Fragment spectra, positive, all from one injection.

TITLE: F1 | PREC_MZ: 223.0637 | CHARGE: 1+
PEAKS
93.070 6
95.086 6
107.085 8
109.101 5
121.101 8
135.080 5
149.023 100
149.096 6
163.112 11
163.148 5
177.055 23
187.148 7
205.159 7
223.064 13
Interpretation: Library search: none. No formula scored well. Fragments with one fitting formula: 107.085 C8H11+, 95.086 C7H11+, 93.070 C7H9+. Eluted at 597 s.

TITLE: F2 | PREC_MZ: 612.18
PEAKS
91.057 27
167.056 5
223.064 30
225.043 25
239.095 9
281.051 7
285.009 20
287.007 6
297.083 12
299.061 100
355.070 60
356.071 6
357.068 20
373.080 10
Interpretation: Likely siloxane background ion. Eluted at 745 s.

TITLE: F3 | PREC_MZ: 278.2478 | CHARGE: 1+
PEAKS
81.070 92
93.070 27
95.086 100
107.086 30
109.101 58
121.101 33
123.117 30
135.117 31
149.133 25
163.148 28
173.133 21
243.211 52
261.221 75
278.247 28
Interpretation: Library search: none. No formula scored well. Fragments with one fitting formula: 163.148 C12H19+, 149.133 C11H17+, 135.117 C10H15+, 123.117 C9H15+, 121.101 C9H13+, 109.101 C8H13+, 107.086 C8H11+, 95.086 C7H11+, 93.070 C7H9+, 81.070 C6H9+. Eluted at 619 s.

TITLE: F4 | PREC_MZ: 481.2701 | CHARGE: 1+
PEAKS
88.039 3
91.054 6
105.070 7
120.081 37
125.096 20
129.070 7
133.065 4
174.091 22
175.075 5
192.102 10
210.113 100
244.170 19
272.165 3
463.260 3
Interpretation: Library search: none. No formula scored well. Fragments with one fitting formula: 129.070 C10H9+, 125.096 C8H13O+, 120.081 C8H10N+, 105.070 C8H9+, 91.054 C7H7+. Commonly read as 120.081 (phenylalanine immonium), though other structures fit. Eluted at 575 s.

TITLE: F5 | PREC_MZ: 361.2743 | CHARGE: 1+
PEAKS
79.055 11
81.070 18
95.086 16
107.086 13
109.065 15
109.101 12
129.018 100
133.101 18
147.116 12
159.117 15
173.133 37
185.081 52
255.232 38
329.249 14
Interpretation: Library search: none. No formula scored well. Fragments with one fitting formula: 173.133 C13H17+, 159.117 C12H15+, 147.116 C11H15+, 133.101 C10H13+, 129.018 C5H5O4+, 109.101 C8H13+, 109.065 C7H9O+, 107.086 C8H11+, 95.086 C7H11+, 81.070 C6H9+, 79.055 C6H7+. Eluted at 664 s.

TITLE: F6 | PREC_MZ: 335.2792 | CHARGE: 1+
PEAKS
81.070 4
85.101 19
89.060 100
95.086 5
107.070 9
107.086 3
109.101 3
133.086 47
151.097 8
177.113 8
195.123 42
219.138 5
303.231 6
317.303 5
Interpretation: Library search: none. No formula scored well. Fragments with one fitting formula: 151.097 C6H15O4+, 133.086 C6H13O3+, 107.070 C4H11O3+, 89.060 C4H9O2+, 85.101 C6H13+. Commonly read as 133.086 (polyethylene glycol unit), 89.060 (polyethylene glycol unit), though other structures fit. Eluted at 621 s.

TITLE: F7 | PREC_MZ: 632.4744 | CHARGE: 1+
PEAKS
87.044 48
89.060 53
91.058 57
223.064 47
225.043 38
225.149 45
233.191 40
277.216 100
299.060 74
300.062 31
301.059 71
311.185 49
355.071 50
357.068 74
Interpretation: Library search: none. No formula scored well. Fragments with one fitting formula: 89.060 C4H9O2+, 87.044 C4H7O2+. Commonly read as 89.060 (polyethylene glycol unit), though other structures fit. Eluted at 660 s.

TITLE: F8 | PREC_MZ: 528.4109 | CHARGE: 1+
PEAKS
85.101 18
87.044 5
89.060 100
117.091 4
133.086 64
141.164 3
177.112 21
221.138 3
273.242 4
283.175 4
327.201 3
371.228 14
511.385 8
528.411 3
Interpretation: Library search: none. No formula scored well. Fragments with one fitting formula: 133.086 C6H13O3+, 89.060 C4H9O2+, 85.101 C6H13+. Commonly read as 133.086 (polyethylene glycol unit), 89.060 (polyethylene glycol unit), though other structures fit. Eluted at 619 s.

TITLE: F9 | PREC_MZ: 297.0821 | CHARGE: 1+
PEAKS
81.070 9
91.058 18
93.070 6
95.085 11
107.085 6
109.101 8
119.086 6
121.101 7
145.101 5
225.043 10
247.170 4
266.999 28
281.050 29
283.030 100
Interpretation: Likely metal adduct ion. Eluted at 596 s.

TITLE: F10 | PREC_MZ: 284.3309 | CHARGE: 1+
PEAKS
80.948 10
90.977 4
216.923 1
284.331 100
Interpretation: Likely inorganic or metal-containing ion. Eluted at 784 s.

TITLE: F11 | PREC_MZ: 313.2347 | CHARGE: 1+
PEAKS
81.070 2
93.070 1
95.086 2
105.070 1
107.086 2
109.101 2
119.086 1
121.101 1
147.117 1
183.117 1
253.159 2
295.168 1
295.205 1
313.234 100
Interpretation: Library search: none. No formula scored well. Fragments with one fitting formula: 109.101 C8H13+, 107.086 C8H11+, 105.070 C8H9+, 95.086 C7H11+, 93.070 C7H9+, 81.070 C6H9+. Eluted at 621 s.

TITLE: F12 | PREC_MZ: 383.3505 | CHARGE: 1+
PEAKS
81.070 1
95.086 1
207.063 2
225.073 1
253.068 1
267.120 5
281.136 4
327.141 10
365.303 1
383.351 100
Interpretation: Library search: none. No formula scored well. Fragments with one fitting formula: 95.086 C7H11+, 81.070 C6H9+. Eluted at 630 s.

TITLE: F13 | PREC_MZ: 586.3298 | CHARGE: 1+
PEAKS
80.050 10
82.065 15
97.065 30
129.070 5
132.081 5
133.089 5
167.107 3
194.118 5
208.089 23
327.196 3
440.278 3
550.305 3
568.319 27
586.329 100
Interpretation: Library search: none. No formula scored well. Fragments with one fitting formula: 132.081 C9H10N+, 129.070 C10H9+, 97.065 C6H9O+, 82.065 C5H8N+, 80.050 C5H6N+. Eluted at 648 s.

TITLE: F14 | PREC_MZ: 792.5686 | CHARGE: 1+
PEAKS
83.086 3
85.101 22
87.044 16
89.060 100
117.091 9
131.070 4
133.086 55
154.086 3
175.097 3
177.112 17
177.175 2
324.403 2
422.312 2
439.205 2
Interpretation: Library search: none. No formula scored well. Fragments with one fitting formula: 133.086 C6H13O3+, 117.091 C6H13O2+, 89.060 C4H9O2+, 87.044 C4H7O2+, 85.101 C6H13+. Commonly read as 133.086 (polyethylene glycol unit), 89.060 (polyethylene glycol unit), though other structures fit. Eluted at 613 s.

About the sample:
Source given for the study: environmental samples
Mass spectrometer: Q Exactive
Setting: coral reef, Moorea
Material: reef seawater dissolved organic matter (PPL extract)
Extract: solid-phase extraction (PPL)
Title: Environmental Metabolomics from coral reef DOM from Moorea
